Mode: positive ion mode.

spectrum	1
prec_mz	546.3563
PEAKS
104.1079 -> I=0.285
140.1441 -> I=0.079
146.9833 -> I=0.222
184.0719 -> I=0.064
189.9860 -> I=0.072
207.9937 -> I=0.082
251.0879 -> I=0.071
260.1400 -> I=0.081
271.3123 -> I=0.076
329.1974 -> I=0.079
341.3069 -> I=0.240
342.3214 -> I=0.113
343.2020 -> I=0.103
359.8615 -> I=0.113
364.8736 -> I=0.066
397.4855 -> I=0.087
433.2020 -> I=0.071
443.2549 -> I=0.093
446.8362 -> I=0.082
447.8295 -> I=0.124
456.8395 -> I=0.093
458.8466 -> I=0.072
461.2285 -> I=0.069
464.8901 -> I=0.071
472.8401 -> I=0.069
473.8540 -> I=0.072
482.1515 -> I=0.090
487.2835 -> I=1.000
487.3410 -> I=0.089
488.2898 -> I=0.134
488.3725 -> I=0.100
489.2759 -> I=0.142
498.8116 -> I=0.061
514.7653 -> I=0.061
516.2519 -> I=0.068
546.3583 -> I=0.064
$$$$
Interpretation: Probably LPC 18:0, C26H54NO7P, as [M+Na]+. (p = 0.77). Observed at 414 s.
Assigned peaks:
  546.3583 C26H54NNaO7P+ (precursor)
  487.2835 C23H45NaO7P+ (C3H9N lost)
  443.2549 C21H41NaO6P+ (C5H13NO lost)
  343.2020 C16H33NaO4P+
  341.3069 C21H41O3+
  260.1400 C10H24NNaO3P+
  146.9833 C2H5NaO4P+
  140.1441 C9H18N+
  104.1079 C5H14NO+

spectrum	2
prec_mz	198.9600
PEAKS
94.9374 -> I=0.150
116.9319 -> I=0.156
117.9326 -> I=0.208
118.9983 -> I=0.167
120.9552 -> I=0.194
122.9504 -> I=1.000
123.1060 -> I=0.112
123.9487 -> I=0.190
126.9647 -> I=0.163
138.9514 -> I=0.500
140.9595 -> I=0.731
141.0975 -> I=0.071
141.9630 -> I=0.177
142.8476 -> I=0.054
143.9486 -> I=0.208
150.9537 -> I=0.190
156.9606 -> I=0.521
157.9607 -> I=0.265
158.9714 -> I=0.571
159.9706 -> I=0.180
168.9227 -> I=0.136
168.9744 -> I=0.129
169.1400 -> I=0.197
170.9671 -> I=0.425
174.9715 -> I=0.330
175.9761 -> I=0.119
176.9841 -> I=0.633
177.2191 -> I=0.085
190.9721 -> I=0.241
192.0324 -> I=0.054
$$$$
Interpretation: Likely inorganic or metal-containing ion. (p = 0.80). Observed at 415 s.

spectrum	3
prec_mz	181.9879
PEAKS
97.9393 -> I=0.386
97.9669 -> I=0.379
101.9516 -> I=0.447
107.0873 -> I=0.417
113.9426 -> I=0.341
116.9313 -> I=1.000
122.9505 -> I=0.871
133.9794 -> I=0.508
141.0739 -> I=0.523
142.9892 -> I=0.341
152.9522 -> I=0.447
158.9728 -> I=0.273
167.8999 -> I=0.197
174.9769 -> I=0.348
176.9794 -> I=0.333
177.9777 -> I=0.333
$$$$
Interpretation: Likely inorganic or metal-containing ion. (p = 0.65). Observed at 416 s.

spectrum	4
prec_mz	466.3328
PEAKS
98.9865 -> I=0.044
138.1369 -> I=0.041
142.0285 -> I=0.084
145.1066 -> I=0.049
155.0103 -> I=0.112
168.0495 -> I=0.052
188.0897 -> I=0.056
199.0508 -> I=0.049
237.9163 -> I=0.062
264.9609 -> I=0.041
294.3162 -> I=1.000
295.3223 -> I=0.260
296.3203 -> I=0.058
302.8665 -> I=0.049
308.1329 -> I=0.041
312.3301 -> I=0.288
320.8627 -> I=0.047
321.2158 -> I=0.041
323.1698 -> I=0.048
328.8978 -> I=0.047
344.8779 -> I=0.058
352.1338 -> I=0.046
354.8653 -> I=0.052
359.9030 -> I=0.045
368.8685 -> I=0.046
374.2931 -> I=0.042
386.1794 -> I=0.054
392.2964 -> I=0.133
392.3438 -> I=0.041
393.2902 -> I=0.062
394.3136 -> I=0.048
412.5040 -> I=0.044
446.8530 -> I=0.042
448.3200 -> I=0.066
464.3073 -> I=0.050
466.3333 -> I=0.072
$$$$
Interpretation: A weak lead: LPE O-18:1, C23H48NO6P, [M+H]+. This scan alone may not settle the call. (p = 0.68). Observed at 417 s.
Assigned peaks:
  466.3333 C23H49NO6P+ (precursor)
  448.3200 C23H47NO5P+ (H2O lost)
  392.2964 C20H43NO4P+ (C3H6O2 lost)
  294.3162 C20H40N+ (C3H9O6P lost)
  155.0103 C3H8O5P+

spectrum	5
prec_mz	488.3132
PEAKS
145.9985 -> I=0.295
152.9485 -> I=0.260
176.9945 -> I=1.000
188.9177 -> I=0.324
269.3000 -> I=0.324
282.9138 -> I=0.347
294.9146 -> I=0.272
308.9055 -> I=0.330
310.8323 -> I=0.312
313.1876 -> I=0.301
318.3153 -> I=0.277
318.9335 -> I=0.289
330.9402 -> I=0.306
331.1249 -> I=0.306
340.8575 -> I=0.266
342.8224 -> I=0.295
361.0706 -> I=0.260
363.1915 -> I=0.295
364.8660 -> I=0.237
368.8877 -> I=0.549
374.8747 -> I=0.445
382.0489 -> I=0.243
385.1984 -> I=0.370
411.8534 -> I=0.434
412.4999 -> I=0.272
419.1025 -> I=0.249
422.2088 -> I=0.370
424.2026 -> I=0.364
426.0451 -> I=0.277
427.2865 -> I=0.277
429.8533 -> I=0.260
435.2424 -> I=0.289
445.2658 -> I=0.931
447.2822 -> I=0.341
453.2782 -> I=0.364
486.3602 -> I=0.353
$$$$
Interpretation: Best ion formula, uncertain: C23H48NNaO6P+. This scan alone may not settle the call. Much of the strong signal is not assigned to this ion. Observed at 418 s.

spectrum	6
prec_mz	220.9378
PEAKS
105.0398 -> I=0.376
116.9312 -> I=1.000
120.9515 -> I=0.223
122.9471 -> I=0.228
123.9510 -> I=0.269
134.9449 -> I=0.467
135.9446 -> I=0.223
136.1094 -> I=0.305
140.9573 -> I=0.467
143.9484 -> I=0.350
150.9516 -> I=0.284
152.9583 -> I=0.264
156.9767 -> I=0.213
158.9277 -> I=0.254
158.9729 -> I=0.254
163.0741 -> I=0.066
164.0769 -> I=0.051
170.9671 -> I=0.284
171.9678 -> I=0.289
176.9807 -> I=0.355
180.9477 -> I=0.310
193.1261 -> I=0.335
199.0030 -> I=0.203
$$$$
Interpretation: Likely inorganic or metal-containing ion. (p = 0.65). Observed at 421 s.

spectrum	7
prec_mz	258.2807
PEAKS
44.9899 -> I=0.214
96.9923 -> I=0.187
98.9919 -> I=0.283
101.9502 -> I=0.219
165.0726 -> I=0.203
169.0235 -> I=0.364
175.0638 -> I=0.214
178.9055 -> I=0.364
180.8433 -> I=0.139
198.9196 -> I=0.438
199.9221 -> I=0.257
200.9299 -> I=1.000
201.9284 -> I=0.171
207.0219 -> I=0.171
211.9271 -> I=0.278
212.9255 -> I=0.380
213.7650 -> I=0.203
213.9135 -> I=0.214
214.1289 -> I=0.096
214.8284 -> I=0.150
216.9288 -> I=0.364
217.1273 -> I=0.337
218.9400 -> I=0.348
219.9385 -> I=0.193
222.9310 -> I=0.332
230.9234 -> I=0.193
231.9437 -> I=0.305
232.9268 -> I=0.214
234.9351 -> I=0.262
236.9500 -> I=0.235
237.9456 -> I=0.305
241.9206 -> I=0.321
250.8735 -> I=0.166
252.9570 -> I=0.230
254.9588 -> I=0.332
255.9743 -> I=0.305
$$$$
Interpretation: Best ion formula, uncertain: C16H36NO+. Much of the strong signal is not assigned to this ion. Observed at 421 s.

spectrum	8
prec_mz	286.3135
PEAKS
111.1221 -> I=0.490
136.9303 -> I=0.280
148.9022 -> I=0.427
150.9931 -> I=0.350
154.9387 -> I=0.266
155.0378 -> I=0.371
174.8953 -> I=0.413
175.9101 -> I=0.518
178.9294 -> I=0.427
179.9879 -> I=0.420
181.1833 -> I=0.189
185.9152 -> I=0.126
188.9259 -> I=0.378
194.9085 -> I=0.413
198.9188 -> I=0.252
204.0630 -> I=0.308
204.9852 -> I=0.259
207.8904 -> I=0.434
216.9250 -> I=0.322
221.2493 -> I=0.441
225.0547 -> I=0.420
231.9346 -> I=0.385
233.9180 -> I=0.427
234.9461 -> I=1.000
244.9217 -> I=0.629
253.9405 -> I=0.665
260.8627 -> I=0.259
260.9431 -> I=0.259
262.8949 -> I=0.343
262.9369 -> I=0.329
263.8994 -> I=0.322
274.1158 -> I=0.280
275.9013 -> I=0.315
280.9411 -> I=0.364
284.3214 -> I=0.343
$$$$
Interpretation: Best ion formula, uncertain: C18H40NO+. This scan alone may not settle the call. Much of the strong signal is not assigned to this ion. Observed at 423 s.

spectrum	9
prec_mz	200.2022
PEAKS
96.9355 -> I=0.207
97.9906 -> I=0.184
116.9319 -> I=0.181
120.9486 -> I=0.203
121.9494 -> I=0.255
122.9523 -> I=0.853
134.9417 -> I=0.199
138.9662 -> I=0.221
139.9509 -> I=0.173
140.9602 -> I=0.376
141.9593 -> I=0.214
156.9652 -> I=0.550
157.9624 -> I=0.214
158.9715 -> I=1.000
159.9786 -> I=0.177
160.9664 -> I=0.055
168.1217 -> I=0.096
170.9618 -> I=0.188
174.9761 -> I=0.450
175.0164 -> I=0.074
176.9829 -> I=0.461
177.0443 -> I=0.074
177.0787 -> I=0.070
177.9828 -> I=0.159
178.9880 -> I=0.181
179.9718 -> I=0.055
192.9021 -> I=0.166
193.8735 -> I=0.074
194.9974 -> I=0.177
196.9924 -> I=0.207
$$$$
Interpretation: Best ion formula, uncertain: C12H26NO+. Much of the strong signal is not assigned to this ion. Observed at 424 s.

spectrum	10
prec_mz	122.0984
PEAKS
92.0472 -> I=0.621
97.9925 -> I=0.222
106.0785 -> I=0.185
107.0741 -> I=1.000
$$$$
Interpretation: C8H12N+; most likely C8H11N as [M+H]+. No structure assigned. (p = 0.86). Observed at 425 s.
Ranked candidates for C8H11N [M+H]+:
  36% N,N-Dimethylaniline, CN(C)c1ccccc1
  3% 2,4,6-Trimethylpyridine, Cc1cc(C)nc(C)c1
  61% something else
Assigned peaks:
  107.0741 C7H9N+•
  106.0785 C8H10+•

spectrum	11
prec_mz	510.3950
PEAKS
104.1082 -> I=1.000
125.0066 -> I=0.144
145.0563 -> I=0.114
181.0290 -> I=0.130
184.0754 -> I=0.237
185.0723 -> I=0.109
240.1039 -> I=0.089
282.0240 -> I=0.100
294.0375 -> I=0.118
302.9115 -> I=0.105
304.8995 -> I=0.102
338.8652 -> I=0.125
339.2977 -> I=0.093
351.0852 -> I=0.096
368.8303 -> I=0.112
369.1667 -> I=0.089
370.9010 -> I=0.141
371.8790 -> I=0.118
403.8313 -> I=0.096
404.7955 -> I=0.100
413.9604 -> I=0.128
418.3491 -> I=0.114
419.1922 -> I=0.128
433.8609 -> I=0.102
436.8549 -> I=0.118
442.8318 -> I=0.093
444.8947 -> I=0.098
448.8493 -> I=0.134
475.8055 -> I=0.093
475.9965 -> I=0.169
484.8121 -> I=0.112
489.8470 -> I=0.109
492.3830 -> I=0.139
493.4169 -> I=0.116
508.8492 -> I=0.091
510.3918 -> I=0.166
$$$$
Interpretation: C26H57NO6P+; most likely C26H56NO6P as [M+H]+. No structure assigned. Observed at 426 s.

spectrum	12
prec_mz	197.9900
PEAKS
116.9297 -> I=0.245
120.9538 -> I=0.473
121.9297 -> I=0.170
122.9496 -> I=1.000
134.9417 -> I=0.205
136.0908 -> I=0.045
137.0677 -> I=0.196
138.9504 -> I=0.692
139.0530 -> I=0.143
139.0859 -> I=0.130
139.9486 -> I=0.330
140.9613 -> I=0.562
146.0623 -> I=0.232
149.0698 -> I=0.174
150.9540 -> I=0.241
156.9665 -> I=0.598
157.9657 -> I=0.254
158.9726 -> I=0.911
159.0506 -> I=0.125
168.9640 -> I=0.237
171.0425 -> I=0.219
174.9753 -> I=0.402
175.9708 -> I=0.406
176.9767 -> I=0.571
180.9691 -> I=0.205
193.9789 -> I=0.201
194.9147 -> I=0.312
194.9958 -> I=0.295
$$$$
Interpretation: Likely inorganic or metal-containing ion. (p = 0.65). Observed at 429 s.

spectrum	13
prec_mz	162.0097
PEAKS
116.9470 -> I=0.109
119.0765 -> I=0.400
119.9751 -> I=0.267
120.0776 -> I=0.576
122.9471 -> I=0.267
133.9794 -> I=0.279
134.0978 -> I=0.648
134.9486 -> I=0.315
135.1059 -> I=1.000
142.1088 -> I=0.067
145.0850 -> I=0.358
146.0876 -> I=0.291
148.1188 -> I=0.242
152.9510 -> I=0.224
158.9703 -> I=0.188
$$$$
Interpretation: No confident formula. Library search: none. Observed at 433 s.

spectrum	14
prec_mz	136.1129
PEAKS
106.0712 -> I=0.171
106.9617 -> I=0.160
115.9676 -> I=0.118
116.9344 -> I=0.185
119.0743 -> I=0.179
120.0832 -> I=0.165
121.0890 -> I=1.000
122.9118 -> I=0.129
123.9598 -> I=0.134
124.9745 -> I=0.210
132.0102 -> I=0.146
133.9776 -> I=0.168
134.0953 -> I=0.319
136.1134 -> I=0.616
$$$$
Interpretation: Ion formula C9H14N+; adduct and structure open. This scan alone may not settle the call. Observed at 437 s.

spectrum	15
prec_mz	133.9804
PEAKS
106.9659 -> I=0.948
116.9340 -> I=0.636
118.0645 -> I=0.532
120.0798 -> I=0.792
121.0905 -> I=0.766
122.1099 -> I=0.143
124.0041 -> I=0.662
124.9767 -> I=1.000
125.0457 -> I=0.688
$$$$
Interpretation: Likely inorganic or metal-containing ion. This scan alone may not settle the call. (p = 0.62). Observed at 437 s.

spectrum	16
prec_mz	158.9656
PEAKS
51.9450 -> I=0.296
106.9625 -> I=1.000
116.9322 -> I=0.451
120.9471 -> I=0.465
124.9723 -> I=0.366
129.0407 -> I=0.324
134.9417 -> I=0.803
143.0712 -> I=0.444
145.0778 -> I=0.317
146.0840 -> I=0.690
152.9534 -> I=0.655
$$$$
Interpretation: Likely inorganic or metal-containing ion. (p = 0.65). Observed at 438 s.

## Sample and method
Organism or sample type: Homo sapiens
Acquired on: maXis
Preparation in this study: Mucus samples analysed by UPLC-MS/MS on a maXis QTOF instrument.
Material: lung mucus (sputum)
Title: CF sinusitis samples
